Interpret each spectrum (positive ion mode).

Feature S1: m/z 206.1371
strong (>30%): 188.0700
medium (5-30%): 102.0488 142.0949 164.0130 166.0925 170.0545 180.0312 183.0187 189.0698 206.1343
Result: Ion formula C9H20NO4+; adduct and structure open. This scan alone may not settle the call. Some main peaks are unassigned, so the spectrum may be mixed. Retention 81 s.

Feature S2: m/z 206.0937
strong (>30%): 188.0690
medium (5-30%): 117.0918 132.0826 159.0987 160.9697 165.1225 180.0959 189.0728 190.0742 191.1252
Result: Ion formula probably C10H12N3O2+. This scan alone may not settle the call. Some main peaks are unassigned, so the spectrum may be mixed. Retention 94 s.

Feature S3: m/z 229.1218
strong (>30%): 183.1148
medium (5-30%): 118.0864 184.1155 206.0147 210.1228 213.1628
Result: Ion formula probably C15H17O2+. This scan alone may not settle the call. Retention 111 s.

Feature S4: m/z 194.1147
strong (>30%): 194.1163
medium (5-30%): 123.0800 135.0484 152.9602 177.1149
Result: Ion formula C9H17NNaO2+; adduct and structure open. This ion alone may not settle the call. Retention 120 s.

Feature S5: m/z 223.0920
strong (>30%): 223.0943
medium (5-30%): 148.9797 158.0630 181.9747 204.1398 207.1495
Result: Ion formula probably C10H16NaO4+. This scan alone may not settle the call. Retention 132 s.

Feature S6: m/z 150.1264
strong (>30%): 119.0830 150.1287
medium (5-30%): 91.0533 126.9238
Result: Ion formula probably C10H16N+. This scan alone may not settle the call. Retention 132 s.

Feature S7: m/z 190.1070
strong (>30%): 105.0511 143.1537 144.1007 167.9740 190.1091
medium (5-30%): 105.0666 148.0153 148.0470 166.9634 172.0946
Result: Ion formula C8H16NO4+; adduct and structure open. Retention 136 s.

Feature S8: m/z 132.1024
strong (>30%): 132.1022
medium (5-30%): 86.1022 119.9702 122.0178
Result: Ion formula probably C6H14NO2+. Retention 180 s.

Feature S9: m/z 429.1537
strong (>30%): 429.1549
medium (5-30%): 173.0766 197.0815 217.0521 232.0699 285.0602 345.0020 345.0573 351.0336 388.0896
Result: Ion formula probably C21H26NaO8+. This scan alone may not settle the call. Retention 200 s.

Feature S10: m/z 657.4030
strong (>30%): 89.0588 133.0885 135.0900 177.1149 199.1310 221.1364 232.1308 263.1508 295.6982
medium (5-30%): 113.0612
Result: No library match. Formula: undetermined. Small ions: 89.0588 C4H9O2+. Commonly read as 89.0588 (polyethylene glycol unit), though other structures fit. Retention 229 s.

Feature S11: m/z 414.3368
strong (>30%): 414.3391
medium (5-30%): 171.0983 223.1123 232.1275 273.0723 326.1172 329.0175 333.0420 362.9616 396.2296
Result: Ion formula probably C27H44NO2+. Retention 246 s.

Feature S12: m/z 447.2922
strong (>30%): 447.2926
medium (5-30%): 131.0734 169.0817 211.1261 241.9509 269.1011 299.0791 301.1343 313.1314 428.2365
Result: Ion formula probably C21H44NaO8+. This ion alone may not settle the call. Some main peaks are unassigned, so the spectrum may be mixed. Retention 250 s.

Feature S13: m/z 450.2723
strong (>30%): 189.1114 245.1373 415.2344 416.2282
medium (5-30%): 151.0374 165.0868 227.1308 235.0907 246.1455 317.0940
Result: Ion formula C21H40NO9+; adduct and structure open. This scan alone may not settle the call. (p = 0.94). Retention 265 s.

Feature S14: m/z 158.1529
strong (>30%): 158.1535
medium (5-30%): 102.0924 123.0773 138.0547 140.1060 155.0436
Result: Ion formula probably C9H20NO+. This scan alone may not settle the call. Retention 267 s.

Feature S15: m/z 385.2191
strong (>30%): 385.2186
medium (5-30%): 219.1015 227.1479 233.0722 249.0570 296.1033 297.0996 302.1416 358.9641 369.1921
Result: Ion formula probably C20H33O7+. This scan alone may not settle the call. Retention 268 s.

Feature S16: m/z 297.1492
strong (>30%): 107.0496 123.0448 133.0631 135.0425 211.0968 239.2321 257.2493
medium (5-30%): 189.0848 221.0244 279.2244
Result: Ion formula probably C19H21O3+. Some main peaks are unassigned, so the spectrum may be mixed. Retention 272 s.

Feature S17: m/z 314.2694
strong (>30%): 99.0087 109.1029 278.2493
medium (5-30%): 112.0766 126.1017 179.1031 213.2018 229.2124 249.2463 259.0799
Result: Ion formula C18H36NO3+; adduct and structure open. Some main peaks are unassigned, so the spectrum may be mixed. Retention 276 s.

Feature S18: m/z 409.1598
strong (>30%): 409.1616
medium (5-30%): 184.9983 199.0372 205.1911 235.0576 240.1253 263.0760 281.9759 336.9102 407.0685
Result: Ion formula probably C22H26NaO6+. This ion alone may not settle the call. Retention 288 s.

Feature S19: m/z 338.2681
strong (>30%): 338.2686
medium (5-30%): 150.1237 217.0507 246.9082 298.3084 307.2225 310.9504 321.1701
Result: Ion formula probably C20H36NO3+. Retention 296 s.

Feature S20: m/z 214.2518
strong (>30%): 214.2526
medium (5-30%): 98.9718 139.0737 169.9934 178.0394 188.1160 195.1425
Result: Ion formula probably C14H32N+. Retention 297 s.

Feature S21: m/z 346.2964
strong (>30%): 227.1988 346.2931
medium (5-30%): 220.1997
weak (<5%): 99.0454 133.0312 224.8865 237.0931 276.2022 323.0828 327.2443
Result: Ion formula probably C19H40NO4+. This scan alone may not settle the call. (p = 0.80). Retention 300 s.

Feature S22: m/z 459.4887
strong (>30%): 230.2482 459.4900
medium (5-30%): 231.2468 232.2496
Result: Ion formula probably C28H63N2O2+. This scan alone may not settle the call. (p = 0.77). Retention 302 s.

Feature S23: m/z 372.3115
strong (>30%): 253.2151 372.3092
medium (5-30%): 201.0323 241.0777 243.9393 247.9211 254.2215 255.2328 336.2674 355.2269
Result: Ion formula probably C21H42NO4+. (p = 0.79). Retention 311 s.

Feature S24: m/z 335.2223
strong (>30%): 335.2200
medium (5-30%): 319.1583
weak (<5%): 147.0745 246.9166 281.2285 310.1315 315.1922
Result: Ion formula probably C20H31O4+. This scan alone may not settle the call. Retention 321 s.

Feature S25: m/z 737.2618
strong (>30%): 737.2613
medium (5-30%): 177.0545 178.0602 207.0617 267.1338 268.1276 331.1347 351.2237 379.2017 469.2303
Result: Ion formula probably C40H42NaO12+. This ion alone may not settle the call. (p = 0.72). Retention 321 s.

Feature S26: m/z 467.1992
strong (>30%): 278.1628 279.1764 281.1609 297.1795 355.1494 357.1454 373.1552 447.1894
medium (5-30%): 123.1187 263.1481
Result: Tentatively Clobetasol propionate, CCC(=O)OC1(C(=O)CCl)C(C)CC2C3CCC4=CC(=O)C=CC4(C)C3(F)C(O)CC21C (C25H32ClFO5, [M+H]+). (p = 0.57). Retention 334 s.
Structure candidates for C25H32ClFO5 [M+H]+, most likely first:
  57% Clobetasol propionate, CCC(=O)OC1(C(=O)CCl)C(C)CC2C3CCC4=CC(=O)C=CC4(C)C3(F)C(O)CC21C
  43% something else

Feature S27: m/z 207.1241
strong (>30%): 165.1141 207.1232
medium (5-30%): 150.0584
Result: Ion formula probably C10H15N4O+. This ion alone may not settle the call. (p = 0.88). Retention 337 s.

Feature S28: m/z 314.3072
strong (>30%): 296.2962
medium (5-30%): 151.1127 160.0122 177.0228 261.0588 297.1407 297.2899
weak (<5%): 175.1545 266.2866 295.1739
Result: Ion C19H40NO2+, likely [M+H]+ of C19H39NO2; structure open. This scan alone may not settle the call. (p = 0.79). Retention 344 s.

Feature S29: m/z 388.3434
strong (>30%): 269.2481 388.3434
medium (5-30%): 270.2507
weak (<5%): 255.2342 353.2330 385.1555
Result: Ion formula C22H46NO4+; adduct and structure open. This scan alone may not settle the call. (p = 0.95). Retention 347 s.

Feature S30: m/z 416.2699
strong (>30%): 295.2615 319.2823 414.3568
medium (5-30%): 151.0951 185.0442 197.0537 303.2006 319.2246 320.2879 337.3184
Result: Ion formula probably C18H42NO7S+. This scan alone may not settle the call. Retention 361 s.

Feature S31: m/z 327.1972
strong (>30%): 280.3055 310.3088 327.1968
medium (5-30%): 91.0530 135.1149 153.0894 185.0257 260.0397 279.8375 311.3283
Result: Ion formula probably C18H31O3S+. This scan alone may not settle the call. Some main peaks are unassigned, so the spectrum may be mixed. Retention 362 s.

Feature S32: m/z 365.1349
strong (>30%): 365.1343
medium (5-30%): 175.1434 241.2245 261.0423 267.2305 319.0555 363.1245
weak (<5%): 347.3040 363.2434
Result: Ion formula probably C20H22NaO5+. This scan alone may not settle the call. Retention 366 s.

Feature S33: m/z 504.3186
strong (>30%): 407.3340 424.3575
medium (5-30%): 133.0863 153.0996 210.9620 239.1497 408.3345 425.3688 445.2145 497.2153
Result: Ion formula probably C22H50NO9S+. This scan alone may not settle the call. Retention 366 s.

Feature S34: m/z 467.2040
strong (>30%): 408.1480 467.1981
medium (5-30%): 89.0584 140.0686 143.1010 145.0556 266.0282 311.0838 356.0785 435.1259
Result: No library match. Formula: undetermined. Neutral losses: C12H20O10 to 143.1010. Small ions: 89.0584 C4H9O2+. Commonly read as 89.0584 (polyethylene glycol unit), though other structures fit. Retention 368 s.

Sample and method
Organism or sample type: Homo sapiens
Instrument: maXis
Preparation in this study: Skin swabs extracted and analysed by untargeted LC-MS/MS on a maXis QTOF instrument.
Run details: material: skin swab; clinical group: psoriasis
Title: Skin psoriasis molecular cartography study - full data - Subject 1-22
